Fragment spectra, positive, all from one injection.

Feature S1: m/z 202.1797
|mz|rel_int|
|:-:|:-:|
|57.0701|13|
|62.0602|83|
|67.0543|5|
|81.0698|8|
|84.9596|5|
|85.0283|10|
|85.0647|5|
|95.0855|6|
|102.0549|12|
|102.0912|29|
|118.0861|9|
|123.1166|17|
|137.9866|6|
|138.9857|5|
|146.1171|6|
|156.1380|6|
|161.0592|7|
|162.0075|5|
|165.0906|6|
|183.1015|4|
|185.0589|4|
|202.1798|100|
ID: C11H24NO2+; most likely C11H23NO2 as [M+H]+. No structure assigned. Retention time: 1.7 min.
Possible structures for C11H23NO2 [M+H]+ (probability): 0.26 N-(2-hydroxyethyl)nonanamide, CCCCCCCCC(=O)NCCO | 0.12 4-Hydroxy-1-(2-hydroxyethyl)-2,2,6,6-tetramethylpiperidine, CC1(C)CC(O)CC(C)(C)N1CCO | 0.62 other
Fragment ions: m/z 202.1798 precursor | m/z 156.1380 C9H18NO+ (loss of C2H6O) | m/z 146.1171 C7H16NO2+ (loss of C4H8) | m/z 123.1166 C9H15+ (loss of C2H9NO2) | m/z 118.0861 C5H12NO2+ (loss of C6H12) | m/z 102.0912 C5H12NO+ (loss of C6H12O) | m/z 102.0549 C4H8NO2+ (loss of C7H16) | m/z 95.0855 C7H11+ (loss of C4H13NO2) | m/z 85.0647 C5H9O+ (loss of C6H15NO) | m/z 85.0283 C4H5O2+ (loss of C7H19N) | m/z 81.0698 C6H9+ (loss of C5H15NO2) | m/z 67.0543 C5H7+ (loss of C6H17NO2) | m/z 62.0602 C2H8NO+ (loss of C9H16O) | m/z 57.0701 C4H9+ (loss of C7H15NO2)

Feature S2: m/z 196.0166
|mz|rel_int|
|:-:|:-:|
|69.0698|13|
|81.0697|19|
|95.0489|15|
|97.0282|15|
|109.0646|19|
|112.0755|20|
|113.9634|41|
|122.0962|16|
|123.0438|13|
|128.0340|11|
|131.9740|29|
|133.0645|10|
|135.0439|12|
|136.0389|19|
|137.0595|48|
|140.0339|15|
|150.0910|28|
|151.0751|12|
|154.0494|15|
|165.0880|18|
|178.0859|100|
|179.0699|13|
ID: Low-mass fragments fit 123.0438 C7H7O2+, 95.0489 C6H7O+. Formula: undetermined. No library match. Retention time: 1.7 min.

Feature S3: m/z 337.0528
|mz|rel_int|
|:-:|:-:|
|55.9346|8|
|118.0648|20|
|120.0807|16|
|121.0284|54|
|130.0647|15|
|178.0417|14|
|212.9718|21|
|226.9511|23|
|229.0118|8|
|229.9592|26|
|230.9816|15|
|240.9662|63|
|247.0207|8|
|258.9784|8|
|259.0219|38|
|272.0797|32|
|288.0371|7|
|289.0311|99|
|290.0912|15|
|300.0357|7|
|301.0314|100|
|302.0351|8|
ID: Reads as metal adduct ion. Retention time: 1.7 min.

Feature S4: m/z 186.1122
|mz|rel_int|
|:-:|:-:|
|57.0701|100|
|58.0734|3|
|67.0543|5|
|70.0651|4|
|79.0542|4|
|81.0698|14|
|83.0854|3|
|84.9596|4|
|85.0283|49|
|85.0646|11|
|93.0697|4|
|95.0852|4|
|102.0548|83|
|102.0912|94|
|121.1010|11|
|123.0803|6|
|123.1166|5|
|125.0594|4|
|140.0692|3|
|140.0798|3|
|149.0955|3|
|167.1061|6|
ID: C9H16NO3+; most likely C9H15NO3 as [M+H]+. No structure assigned. Retention time: 1.7 min.
Possible structures for C9H15NO3 [M+H]+ (probability): 0.07 CC(=O)CC(=O)NC(=O)CC(C)C (in silico) | 0.06 2-methyl-N-(3-oxobutanoyl)butanamide, CCC(C)C(=O)NC(=O)CC(C)=O | 0.04 N-(3-oxobutanoyl)pentanamide, CCCCC(=O)NC(=O)CC(C)=O | 0.83 other
Fragment ions: m/z 123.0803 C8H11O+ (loss of CH5NO2) | m/z 102.0912 C5H12NO+ (loss of C4H4O2) | m/z 102.0548 C4H8NO2+ (loss of C5H8O) | m/z 93.0697 C7H9+ (loss of C2H7NO3) | m/z 85.0646 C5H9O+ (loss of C4H7NO2) | m/z 85.0283 C4H5O2+ (loss of C5H11NO) | m/z 81.0698 C6H9+ (loss of C3H7NO3) | m/z 67.0543 C5H7+ (loss of C4H9NO3) | m/z 57.0701 C4H9+ (loss of C5H7NO3)

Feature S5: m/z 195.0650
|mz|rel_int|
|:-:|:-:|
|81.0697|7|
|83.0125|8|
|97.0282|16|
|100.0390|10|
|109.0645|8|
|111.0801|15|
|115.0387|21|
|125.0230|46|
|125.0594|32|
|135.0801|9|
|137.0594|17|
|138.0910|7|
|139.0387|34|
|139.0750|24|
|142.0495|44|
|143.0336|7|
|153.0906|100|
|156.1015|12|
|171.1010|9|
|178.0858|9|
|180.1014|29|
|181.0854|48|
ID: C10H11O4+; most likely C10H10O4 as [M+H]+. No structure assigned. Much of the strong signal is not assigned to this ion. Retention time: 1.8 min.

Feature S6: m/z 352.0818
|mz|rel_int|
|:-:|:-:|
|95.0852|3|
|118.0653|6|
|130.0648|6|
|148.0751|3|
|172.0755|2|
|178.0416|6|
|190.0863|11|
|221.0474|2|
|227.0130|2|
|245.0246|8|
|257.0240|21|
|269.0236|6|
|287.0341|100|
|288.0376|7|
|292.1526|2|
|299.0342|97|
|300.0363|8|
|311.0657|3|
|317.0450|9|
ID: [M+NH4]+ of C13H16Cl2N2O4; best candidate, uncertain: CC(=O)Nc1ccc(C(O)C(CO)NC(=O)C(Cl)Cl)cc1. Class: Benzene and substituted derivatives. Retention time: 1.8 min.
Possible structures for C13H16Cl2N2O4 [M+NH4]+ (probability): 0.67 CC(=O)Nc1ccc(C(O)C(CO)NC(=O)C(Cl)Cl)cc1 | 0.03 CC(=O)Nc1cccc(C(O)C(CO)NC(=O)C(Cl)Cl)c1 (in silico) | 0.30 other
Fragment ions: m/z 317.0450 C13H15Cl2N2O3+ (loss of H2O + NH3) | m/z 299.0342 C13H13Cl2N2O2+ (loss of 2 H2O + NH3) | m/z 287.0341 C12H13Cl2N2O2+ (loss of CH7NO2) | m/z 269.0236 C12H11Cl2N2O+ (loss of CH9NO3) | m/z 257.0240 C11H11Cl2N2O+ (loss of C2H9NO3) | m/z 245.0246 C10H11Cl2N2O+ (loss of C3H9NO3) | m/z 190.0863 C11H12NO2+ (loss of C2H8Cl2N2O2) | m/z 178.0416 C10H9ClN+ (loss of C3H11ClN2O4) | m/z 130.0648 C9H8N+ | m/z 118.0653 C8H8N+

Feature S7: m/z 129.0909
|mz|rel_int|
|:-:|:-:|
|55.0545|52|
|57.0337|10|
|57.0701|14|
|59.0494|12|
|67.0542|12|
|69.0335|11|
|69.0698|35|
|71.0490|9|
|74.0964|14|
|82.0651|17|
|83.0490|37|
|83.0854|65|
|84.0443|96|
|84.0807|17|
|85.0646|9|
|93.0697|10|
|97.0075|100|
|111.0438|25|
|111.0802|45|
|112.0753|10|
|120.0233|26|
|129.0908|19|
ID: Mass differences fit H2O to 111.0802, CH2O2 to 83.0854, C2H6O to 83.0490, C2H4O2 to 69.0698. Low-mass fragments fit 111.0802 C7H11O+, 85.0646 C5H9O+, 84.0807 C5H10N+, 84.0443 C4H6NO+, 83.0854 C6H11+, 83.0490 C5H7O+, 82.0651 C5H8N+, 71.0490 C4H7O+, 69.0698 C5H9+, 69.0335 C4H5O+, 67.0542 C5H7+, 59.0494 C3H7O+, 57.0701 C4H9+, 57.0337 C3H5O+, 55.0545 C4H7+. Formula: undetermined. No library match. Retention time: 1.8 min.

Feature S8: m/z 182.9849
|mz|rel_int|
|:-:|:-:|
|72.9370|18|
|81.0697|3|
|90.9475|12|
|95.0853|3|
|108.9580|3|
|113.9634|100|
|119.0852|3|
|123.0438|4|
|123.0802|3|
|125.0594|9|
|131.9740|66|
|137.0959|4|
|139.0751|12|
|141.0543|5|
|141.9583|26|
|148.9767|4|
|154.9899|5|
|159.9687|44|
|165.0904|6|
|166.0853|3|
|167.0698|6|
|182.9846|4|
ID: Reads as inorganic or metal-containing ion. Retention time: 1.8 min.

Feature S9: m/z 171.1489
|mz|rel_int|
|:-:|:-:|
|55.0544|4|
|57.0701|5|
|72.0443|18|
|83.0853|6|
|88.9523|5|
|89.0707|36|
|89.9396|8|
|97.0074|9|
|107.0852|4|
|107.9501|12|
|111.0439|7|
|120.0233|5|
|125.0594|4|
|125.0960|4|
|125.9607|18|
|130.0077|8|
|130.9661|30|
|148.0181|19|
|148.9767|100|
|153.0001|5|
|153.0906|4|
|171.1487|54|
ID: Tentative composition C9H19N2O+. Much of the strong signal is not assigned to this ion. Retention time: 1.8 min.

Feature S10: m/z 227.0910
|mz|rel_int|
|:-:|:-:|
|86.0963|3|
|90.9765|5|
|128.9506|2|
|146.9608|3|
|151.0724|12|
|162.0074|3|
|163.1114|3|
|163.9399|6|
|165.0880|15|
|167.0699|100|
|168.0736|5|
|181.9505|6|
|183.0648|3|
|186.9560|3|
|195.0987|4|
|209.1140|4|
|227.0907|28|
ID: Tentative composition C11H15O5+. Retention time: 1.8 min.
Fragment ions: m/z 227.0907 precursor | m/z 167.0699 C9H11O3+ (loss of C2H4O2)

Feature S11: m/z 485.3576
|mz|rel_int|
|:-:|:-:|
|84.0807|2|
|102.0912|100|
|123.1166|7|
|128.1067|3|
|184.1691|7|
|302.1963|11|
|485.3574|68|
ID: Likely CC1(C)CC(OC(=O)CCC(=O)OC2CC(C)(C)N(CCO)C(C)(C)C2)CC(C)(C)N1CCO (C26H48N2O6, [M+H]+). Class: Piperidines. Retention time: 1.8 min.
Possible structures for C26H48N2O6 [M+H]+ (probability): 0.72 CC1(C)CC(OC(=O)CCC(=O)OC2CC(C)(C)N(CCO)C(C)(C)C2)CC(C)(C)N1CCO | 0.04 CCON1C(C)(C)CC(OC(=O)CCC(=O)OC2CC(C)(C)N(OCC)C(C)(C)C2)CC1(C)C | 0.24 other
Fragment ions: m/z 485.3574 precursor | m/z 302.1963 C15H28NO5+ from *OC(=O)CCC(=O)OC1CC(C)(C)N(CCO)C(C)(C)C1 | m/z 184.1691 C11H22NO+ from *C1CC(C)(C)N(CCO)C(C)(C)C1 | m/z 123.1166 C9H15+ | m/z 102.0912 C5H12NO+

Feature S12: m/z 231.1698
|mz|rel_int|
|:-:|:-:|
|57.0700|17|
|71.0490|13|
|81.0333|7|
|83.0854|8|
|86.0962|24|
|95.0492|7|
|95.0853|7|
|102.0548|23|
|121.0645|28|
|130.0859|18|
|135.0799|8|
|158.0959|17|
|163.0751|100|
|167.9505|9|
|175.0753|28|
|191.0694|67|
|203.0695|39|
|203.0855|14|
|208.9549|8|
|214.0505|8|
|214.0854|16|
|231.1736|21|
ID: Tentative composition C11H23N2O3+. This scan alone may not settle the call. Retention time: 1.9 min.

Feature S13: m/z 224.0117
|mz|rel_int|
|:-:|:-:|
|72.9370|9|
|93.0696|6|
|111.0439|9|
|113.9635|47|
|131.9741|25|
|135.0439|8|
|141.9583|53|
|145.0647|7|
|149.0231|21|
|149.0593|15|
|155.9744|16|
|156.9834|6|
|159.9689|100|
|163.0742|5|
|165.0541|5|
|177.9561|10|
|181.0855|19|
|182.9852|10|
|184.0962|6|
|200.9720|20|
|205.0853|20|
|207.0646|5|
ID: Likely iron adduct ion: FeC7H10N3O2+. Retention time: 1.9 min.

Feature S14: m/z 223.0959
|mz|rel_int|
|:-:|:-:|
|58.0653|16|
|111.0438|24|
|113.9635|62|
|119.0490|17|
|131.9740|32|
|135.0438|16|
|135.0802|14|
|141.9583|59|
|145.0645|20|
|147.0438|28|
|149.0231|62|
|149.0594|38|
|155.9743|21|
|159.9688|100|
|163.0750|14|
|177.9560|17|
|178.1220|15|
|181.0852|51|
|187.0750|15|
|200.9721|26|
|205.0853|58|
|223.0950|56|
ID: C12H15O4+; most likely C12H14O4 as [M+H]+. No structure assigned. Retention time: 1.9 min.

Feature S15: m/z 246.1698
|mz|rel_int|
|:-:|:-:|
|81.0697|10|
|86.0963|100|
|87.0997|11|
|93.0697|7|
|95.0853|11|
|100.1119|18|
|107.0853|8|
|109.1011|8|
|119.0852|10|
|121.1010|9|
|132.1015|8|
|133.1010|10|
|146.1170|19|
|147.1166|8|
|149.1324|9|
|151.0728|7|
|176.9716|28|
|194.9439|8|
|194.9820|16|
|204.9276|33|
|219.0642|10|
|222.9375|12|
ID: Ion formula C12H24NO4+; adduct and structure open. This scan alone may not settle the call. Retention time: 2.0 min.
Fragment ions: m/z 149.1324 C11H17+ (loss of CH7NO4) | m/z 147.1166 C11H15+ (loss of CH9NO4) | m/z 133.1010 C10H13+ (loss of C2H11NO4) | m/z 121.1010 C9H13+ (loss of C3H11NO4) | m/z 119.0852 C9H11+ (loss of C3H13NO4) | m/z 109.1011 C8H13+ (loss of C4H11NO4) | m/z 107.0853 C8H11+ (loss of C4H13NO4) | m/z 95.0853 C7H11+ (loss of C5H13NO4) | m/z 93.0697 C7H9+ (loss of C5H15NO4) | m/z 81.0697 C6H9+ (loss of C6H15NO4)

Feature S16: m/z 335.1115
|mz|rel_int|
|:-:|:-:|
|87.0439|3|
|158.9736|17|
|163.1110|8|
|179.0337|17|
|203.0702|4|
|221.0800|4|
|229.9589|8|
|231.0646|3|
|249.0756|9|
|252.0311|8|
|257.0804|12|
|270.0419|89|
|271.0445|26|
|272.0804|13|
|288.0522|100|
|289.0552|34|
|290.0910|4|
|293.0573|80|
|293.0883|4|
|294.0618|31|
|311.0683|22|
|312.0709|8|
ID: Likely calcium adduct ion: CaC12H22N3O4Na+. Retention time: 2.0 min.

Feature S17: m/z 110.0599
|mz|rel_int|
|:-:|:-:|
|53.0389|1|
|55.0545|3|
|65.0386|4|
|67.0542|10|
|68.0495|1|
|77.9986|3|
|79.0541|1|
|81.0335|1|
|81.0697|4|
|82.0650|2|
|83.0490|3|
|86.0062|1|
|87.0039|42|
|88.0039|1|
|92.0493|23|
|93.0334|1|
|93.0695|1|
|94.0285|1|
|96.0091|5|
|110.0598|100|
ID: C6H8NO+; most likely C6H7NO as [M+H]+. No structure assigned. Retention time: 2.0 min.

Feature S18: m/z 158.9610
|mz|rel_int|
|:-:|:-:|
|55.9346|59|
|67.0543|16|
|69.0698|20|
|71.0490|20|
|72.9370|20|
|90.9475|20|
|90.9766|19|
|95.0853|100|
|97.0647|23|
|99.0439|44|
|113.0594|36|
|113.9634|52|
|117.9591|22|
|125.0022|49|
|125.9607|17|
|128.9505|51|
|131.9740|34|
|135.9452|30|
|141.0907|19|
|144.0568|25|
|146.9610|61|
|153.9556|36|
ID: Likely iron adduct ion: FeC3H5NO3+. Retention time: 2.0 min.

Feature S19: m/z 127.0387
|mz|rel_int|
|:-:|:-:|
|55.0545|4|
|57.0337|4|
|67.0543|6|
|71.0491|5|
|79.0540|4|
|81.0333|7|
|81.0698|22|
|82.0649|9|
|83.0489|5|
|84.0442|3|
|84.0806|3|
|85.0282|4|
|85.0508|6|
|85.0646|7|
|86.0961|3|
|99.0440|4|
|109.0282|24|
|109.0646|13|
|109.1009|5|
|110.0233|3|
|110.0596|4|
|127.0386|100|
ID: Mass differences fit H2O to 109.0282, C2H2O to 85.0282, CO2 to 83.0489, CH2O2 to 81.0333. Low-mass fragments fit 109.0282 C6H5O2+, 99.0440 C5H7O2+, 85.0282 C4H5O2+, 83.0489 C5H7O+, 81.0333 C5H5O+, 79.0540 C6H7+, 71.0491 C4H7O+, 67.0543 C5H7+, 57.0337 C3H5O+, 55.0545 C4H7+. Formula: undetermined. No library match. Retention time: 2.0 min.

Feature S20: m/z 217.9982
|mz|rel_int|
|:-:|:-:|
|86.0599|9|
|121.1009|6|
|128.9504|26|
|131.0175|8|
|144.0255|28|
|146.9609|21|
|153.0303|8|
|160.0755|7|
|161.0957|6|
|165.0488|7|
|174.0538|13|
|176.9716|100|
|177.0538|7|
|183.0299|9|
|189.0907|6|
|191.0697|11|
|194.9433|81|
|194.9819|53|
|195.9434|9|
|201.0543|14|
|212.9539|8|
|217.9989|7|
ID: Likely iron adduct ion: FeC5H10N2O4+. Retention time: 2.0 min.

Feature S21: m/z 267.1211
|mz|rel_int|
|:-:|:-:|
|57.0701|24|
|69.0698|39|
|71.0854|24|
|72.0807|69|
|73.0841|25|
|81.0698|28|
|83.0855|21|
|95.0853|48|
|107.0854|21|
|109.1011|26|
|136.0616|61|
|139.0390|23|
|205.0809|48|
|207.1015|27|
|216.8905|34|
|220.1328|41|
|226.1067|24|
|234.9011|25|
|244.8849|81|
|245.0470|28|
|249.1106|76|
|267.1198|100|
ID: C12H20NaO5+; most likely C12H20O5 as [M+Na]+. No structure assigned. Retention time: 2.1 min.

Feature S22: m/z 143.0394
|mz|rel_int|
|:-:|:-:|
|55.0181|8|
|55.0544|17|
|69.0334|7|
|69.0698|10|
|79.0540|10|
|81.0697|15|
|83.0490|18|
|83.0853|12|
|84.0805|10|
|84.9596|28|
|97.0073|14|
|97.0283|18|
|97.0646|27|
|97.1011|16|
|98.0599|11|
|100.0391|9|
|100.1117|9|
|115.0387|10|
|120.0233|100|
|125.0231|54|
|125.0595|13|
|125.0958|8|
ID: Low-mass fragments fit 98.0599 C5H8NO+, 97.0646 C6H9O+, 83.0490 C5H7O+, 81.0697 C6H9+, 79.0540 C6H7+, 69.0698 C5H9+, 69.0334 C4H5O+. Formula: undetermined. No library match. Retention time: 2.1 min.

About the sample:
Sample origin: Alternaria
MS platform: Q Exactive
Study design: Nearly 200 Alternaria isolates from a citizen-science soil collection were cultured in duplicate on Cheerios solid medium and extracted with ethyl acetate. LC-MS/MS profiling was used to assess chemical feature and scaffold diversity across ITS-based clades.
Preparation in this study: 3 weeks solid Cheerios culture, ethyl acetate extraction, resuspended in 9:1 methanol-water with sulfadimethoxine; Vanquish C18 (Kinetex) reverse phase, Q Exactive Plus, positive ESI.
Extract: ethyl acetate
Material: fungal culture extract
Time: 3 weeks
Method: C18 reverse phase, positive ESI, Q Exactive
Data set: Chemical and Genetic Fungal Diversity
